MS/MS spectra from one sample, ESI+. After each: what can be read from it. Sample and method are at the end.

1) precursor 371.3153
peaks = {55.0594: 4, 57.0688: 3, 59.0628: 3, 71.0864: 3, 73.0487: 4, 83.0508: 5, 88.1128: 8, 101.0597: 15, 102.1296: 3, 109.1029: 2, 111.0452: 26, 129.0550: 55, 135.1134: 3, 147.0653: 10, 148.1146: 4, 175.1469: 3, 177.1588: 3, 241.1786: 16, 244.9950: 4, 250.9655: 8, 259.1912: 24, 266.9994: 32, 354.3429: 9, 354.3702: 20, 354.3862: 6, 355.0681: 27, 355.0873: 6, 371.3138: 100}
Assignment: Ion C22H43O4+, likely [M+H]+ of C22H42O4; structure open. RT = 12.1 min

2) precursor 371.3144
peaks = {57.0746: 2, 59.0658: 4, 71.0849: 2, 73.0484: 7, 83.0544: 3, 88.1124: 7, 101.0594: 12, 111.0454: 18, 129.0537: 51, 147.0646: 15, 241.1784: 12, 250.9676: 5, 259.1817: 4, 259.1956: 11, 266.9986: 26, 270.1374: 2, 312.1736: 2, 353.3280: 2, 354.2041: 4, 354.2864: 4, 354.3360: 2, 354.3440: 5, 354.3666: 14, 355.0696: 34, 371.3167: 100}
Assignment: Ion formula probably C22H43O4+. This scan alone may not settle the call. RT = 13.5 min

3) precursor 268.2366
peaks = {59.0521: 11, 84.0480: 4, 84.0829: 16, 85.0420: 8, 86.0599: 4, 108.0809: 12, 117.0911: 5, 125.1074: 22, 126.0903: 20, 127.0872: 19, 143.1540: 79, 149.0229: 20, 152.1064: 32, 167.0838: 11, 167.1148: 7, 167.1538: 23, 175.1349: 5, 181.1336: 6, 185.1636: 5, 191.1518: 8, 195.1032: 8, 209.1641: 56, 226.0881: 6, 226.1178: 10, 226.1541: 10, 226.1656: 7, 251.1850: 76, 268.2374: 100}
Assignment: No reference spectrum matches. No confident formula. Losses from the precursor: C3H9N to 209.1641. Small ions: 167.1538 C10H19N2+, 143.1540 C8H19N2+, 125.1074 C7H13N2+, 108.0809 C7H10N+, 86.0599 C4H8NO+. RT = 16.2 min

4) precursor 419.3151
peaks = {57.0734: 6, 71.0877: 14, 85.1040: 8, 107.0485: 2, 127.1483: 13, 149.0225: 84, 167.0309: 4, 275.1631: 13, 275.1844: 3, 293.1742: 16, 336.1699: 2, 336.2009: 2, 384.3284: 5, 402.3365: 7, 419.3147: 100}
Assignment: Ion C26H43O4+, likely [M+H]+ of C26H42O4; structure open. Class: Benzene and substituted derivatives. This scan alone may not settle the call. RT = 16.3 min.
Chance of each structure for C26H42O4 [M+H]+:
  Diisononyl phthalate, CC(C)CCCCCCOC(=O)c1ccccc1C(=O)OCCCCCCC(C)C: 0.25
  Dinonyl phthalate, CCCCCCCCCOC(=O)c1ccccc1C(=O)OCCCCCCCCC: 0.06
  bis(4,5-dimethylheptyl) benzene-1,2-dicarboxylate, CCC(C)C(C)CCCOC(=O)c1ccccc1C(=O)OCCCC(C)C(C)CC: 0.05
  Octyl decyl phthalate, CCCCCCCCCCOC(=O)c1ccccc1C(=O)OCCCCCCCC: 0.04
  bis(5-ethylheptyl) benzene-1,2-dicarboxylate, CCC(CC)CCCCOC(=O)c1ccccc1C(=O)OCCCCC(CC)CC: 0.04
  not listed: 0.56

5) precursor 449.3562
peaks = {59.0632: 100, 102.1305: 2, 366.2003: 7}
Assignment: Ion formula probably C26H50NaO4+. This ion alone may not settle the call. RT = 17.1 min

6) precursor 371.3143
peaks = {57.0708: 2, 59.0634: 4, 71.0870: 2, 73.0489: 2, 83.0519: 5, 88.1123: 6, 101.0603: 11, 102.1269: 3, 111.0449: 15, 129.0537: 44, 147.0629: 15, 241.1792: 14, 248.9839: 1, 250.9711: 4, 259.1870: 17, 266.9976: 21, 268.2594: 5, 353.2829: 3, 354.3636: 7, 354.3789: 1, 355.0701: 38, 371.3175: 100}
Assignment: Composition C22H43O4+; not identified further. This scan alone may not settle the call. RT = 17.6 min

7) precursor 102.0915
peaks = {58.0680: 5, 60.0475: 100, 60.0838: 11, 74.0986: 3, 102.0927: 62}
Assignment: Ion formula probably C5H12NO+. Much of the strong signal is not assigned to this ion. RT = 17.9 min

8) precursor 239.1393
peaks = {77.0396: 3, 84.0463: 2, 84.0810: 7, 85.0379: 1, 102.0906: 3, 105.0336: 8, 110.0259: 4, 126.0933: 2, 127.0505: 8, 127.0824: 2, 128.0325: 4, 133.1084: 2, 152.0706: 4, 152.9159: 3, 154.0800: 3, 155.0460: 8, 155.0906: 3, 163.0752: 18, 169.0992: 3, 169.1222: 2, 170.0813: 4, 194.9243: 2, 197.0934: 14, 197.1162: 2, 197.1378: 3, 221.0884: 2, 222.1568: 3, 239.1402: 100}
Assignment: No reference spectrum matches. No confident formula. Losses from the precursor: C3H6 to 197.0934. Small ions: 84.0810 C5H10N+. Commonly read as 84.0810 (lysine or pipecolate immonium), though other structures fit. RT = 18.0 min

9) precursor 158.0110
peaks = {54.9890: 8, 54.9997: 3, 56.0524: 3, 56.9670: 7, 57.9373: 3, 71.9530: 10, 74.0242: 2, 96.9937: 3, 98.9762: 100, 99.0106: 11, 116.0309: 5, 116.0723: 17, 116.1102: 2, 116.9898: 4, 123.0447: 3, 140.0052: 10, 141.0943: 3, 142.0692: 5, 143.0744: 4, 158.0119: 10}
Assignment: Reads as inorganic or metal-containing ion. RT = 18.0 min

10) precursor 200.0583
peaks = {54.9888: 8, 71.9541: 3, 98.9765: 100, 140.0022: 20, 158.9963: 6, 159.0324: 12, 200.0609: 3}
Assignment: Probably not a sample metabolite as such: calcium adduct ion, CaC7H14NO3+. RT = 18.0 min

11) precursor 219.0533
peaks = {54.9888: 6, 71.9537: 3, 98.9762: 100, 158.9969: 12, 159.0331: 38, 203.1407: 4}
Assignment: Reads as metal adduct ion. RT = 18.0 min

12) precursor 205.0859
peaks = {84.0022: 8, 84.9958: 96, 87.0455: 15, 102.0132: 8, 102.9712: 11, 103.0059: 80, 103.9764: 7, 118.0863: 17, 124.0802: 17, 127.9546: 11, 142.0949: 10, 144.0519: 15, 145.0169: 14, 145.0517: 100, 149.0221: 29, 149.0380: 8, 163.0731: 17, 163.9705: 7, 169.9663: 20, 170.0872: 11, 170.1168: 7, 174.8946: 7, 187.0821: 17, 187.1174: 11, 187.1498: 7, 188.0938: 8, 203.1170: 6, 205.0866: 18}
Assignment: Probably not a sample metabolite as such: calcium adduct ion, CaC6H17N2O3+. This scan alone may not settle the call. RT = 18.2 min

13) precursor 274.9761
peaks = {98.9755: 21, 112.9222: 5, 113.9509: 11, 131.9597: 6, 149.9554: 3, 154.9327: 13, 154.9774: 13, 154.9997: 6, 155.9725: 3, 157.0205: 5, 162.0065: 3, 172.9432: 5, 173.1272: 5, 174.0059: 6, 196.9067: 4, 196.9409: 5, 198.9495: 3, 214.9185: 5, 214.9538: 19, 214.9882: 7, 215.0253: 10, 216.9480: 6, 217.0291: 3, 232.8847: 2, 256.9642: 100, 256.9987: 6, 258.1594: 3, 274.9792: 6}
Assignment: Reads as inorganic or metal-containing ion. RT = 18.2 min

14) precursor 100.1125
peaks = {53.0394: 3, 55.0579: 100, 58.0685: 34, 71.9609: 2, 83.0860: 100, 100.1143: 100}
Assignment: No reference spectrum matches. No confident formula. Losses from the precursor: NH3 to 83.0860. Small ions: 83.0860 C6H11+. RT = 18.2 min

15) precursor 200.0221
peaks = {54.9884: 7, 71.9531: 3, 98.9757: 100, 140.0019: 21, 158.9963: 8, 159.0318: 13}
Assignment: Probably not a sample metabolite as such: calcium adduct ion, CaC6H10NO4+. RT = 18.2 min

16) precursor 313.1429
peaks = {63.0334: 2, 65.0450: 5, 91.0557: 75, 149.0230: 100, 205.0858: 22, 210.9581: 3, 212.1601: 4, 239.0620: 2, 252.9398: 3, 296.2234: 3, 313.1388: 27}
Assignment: Likely Benzyl butyl phthalate, CCCCOC(=O)c1ccccc1C(=O)OCc1ccccc1 or a close isomer (C19H20O4, [M+H]+). Class: Benzene and substituted derivatives. This scan alone may not settle the call. RT = 18.2 min.
Chance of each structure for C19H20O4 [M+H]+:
  Benzyl butyl phthalate, CCCCOC(=O)c1ccccc1C(=O)OCc1ccccc1: 0.79
  not listed: 0.21

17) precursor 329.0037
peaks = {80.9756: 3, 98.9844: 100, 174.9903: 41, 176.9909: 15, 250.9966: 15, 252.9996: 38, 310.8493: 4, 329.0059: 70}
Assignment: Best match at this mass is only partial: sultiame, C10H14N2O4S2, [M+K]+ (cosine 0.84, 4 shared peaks). No confident formula. RT = 18.2 min

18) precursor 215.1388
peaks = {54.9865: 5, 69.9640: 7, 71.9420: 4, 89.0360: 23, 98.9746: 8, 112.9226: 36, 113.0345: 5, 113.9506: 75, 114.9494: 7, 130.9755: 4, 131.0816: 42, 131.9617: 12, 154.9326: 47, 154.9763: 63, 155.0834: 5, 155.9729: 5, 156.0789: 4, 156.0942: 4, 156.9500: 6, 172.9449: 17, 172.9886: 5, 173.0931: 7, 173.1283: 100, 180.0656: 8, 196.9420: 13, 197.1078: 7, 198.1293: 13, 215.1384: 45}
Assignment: Ion formula probably C10H19N2O3+. This ion alone may not settle the call. RT = 18.3 min

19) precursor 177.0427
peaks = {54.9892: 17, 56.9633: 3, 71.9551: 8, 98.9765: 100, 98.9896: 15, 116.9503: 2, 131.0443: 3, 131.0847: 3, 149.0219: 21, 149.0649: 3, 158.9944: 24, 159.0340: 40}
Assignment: Reads as metal adduct ion. RT = 18.3 min

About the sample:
Organism or sample type: Homo sapiens
Material: plasma
Project: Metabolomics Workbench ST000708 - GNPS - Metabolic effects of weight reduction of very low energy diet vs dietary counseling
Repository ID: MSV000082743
